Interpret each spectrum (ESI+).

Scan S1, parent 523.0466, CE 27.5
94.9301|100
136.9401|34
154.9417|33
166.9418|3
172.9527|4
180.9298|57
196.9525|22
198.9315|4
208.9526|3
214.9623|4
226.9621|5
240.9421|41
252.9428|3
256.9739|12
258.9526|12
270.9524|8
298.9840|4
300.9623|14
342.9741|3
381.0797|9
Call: Likely inorganic or metal-containing ion.

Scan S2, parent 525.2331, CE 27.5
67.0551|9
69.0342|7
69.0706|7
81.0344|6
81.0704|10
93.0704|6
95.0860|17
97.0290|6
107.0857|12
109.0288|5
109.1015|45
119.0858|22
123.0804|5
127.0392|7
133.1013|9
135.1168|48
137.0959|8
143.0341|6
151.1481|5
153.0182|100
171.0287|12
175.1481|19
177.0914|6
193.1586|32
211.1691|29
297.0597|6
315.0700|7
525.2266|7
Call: Likely formula C26H36O11 ([M+H]+, ion C26H37O11+).
Possible structures for C26H36O11 [M+H]+ (probability): CC1=CC(=O)CC(C)(C)C1CCC(C)OC1OC(COC(=O)c2cc(O)c(O)c(O)c2)C(O)C(O)C1O: 0.30; not listed: 0.70

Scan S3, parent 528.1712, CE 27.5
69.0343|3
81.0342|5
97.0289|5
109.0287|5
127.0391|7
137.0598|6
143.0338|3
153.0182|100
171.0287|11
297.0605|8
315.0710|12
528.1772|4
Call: Peaks explained: 315.0710 C13H15O9+, 153.0182 C7H5O4+. [M+NH4]+ of C23H26O13; a weak lead is COc1cc(C2OC3C(OC2CO)OC(COC(=O)c2cc(O)c(O)c(O)c2)C(O)C3O)ccc1O or something close to it.
Possible structures for C23H26O13 [M+NH4]+ (probability): COc1cc(C2OC3C(OC2CO)OC(COC(=O)c2cc(O)c(O)c(O)c2)C(O)C3O)ccc1O: 0.08; COc1cc(C2OC3C(OC2COC(=O)c2cc(O)c(O)c(O)c2)OC(CO)C(O)C3O)ccc1O: 0.03; not listed: 0.89

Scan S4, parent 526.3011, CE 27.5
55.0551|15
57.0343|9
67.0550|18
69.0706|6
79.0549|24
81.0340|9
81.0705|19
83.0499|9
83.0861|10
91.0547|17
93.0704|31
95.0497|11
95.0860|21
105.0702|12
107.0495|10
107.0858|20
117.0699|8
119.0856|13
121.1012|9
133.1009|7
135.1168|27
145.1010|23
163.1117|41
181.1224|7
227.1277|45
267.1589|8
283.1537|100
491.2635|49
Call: Losses from the precursor: H2O + NH3 to 491.2635. Fragments: 491.2635 C27H39O8+, 283.1537 C15H23O5+, 227.1277 C12H19O4+, 163.1117 C11H15O+. Likely formula C27H40O9 ([M+NH4]+, ion C27H44NO9+).

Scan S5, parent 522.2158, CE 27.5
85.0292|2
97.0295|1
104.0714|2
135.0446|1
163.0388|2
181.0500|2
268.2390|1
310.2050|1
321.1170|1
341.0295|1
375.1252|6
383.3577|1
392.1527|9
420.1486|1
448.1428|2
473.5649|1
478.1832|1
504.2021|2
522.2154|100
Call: Tentative formulas, best first: C26H36NO8S+ (74% of fragment height). If right, neutral C26H35NO8S, [M+H]+. Assuming C26H36NO8S+: fragments: 392.1527 C20H26NO5S+, 375.1252 C20H23O5S+, 181.0500 C9H9O4+, 163.0388 C9H7O3+, 104.0714 C4H10NO2+, 85.0292 C4H5O2+.

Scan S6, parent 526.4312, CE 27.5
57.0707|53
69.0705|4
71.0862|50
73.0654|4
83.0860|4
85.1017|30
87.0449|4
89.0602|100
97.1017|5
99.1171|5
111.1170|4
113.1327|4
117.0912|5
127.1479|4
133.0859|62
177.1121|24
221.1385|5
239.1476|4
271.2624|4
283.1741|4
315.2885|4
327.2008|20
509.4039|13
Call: Losses from the precursor: NH3 to 509.4039. Assigned ions: 85.1017 C6H13+, 71.0862 C5H11+, 57.0707 C4H9+. [M+NH4]+ of C27H56O8; a weak lead is CCCCCCCCCCCCCOCCOCCOCCOCCOCCOCCOCCO or something close to it.
Possible structures for C27H56O8 [M+NH4]+ (probability): CCCCCCCCCCCCCOCCOCCOCCOCCOCCOCCOCCO: 0.69; CC(C)CCCCCCCCCCOCCOCCOCCOCCOCCOCCOCCO: 0.04; not listed: 0.27

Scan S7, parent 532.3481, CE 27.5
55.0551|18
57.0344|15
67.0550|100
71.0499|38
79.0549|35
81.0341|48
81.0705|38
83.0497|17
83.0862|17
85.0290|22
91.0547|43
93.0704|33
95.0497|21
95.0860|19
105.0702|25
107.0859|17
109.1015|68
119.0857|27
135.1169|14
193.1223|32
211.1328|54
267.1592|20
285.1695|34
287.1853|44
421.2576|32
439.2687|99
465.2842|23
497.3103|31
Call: Losses from the precursor: H2O + NH3 to 497.3103. Tentative composition C27H50NO9+.

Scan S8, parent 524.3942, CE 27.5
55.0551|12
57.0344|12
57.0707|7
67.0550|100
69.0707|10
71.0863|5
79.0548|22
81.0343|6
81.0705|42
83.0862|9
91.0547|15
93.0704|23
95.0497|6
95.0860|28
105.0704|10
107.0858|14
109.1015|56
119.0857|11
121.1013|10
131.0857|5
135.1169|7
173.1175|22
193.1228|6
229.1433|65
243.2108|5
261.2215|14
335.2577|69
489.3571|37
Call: Losses from the precursor: H2O + NH3 to 489.3571. Tentative composition C30H54NO6+.

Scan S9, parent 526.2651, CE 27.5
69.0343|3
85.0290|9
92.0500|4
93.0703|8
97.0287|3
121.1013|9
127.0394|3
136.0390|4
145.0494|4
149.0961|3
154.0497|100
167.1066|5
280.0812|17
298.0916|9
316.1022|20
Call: Tentative composition C26H40NO10+.

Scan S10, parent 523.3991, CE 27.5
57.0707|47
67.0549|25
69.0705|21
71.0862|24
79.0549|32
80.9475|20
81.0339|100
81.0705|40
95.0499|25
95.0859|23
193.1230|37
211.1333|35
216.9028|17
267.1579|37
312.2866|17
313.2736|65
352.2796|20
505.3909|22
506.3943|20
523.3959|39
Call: Likely formula C31H54O6 ([M+H]+, ion C31H55O6+).

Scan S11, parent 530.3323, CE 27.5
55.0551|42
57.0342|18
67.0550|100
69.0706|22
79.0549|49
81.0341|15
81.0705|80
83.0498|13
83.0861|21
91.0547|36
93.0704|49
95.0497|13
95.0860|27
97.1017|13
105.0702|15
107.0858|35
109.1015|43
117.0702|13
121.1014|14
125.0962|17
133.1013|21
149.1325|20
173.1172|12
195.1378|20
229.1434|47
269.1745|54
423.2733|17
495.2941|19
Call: Likely formula C27H44O9 ([M+NH4]+, ion C27H48NO9+).

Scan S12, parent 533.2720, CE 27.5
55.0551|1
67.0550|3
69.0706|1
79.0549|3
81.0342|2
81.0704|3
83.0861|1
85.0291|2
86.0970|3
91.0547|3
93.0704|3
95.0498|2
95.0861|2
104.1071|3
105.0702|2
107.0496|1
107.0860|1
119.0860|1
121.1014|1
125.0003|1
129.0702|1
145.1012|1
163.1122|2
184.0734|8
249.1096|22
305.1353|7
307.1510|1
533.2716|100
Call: Low-mass fragments fit 104.1071 C5H14NO+, 91.0547 C7H7+, 86.0970 C5H12N+, 81.0704 C6H9+, 79.0549 C6H7+.

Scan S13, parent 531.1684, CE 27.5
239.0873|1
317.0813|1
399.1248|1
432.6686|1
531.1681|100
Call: Composition C21H32NaO14+; not identified further.

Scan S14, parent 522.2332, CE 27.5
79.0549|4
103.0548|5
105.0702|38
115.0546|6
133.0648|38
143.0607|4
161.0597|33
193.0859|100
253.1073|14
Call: Fragments: 193.0859 C11H13O3+, 133.0648 C9H9O+, 105.0702 C8H9+. Likely formula C26H32O10 ([M+NH4]+, ion C26H36NO10+).

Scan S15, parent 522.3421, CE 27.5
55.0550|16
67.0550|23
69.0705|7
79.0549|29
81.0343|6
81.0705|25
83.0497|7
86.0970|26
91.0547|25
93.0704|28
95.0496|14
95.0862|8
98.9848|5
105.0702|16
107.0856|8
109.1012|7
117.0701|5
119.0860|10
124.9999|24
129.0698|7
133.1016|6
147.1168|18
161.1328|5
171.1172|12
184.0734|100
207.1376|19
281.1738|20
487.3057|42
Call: Losses from the precursor: H2O + NH3 to 487.3057. Low-mass fragments fit 93.0704 C7H9+, 91.0547 C7H7+, 86.0970 C5H12N+, 81.0705 C6H9+, 79.0549 C6H7+. Commonly read as 91.0547 (benzyl or tropylium), though other structures fit. Tentative formulas, best first: C29H48NO7+ (80% of fragment height).

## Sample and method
Organism listed for the study: Stachyurus yunnanensis
Mass spectrometer: Q Exactive
Dataset: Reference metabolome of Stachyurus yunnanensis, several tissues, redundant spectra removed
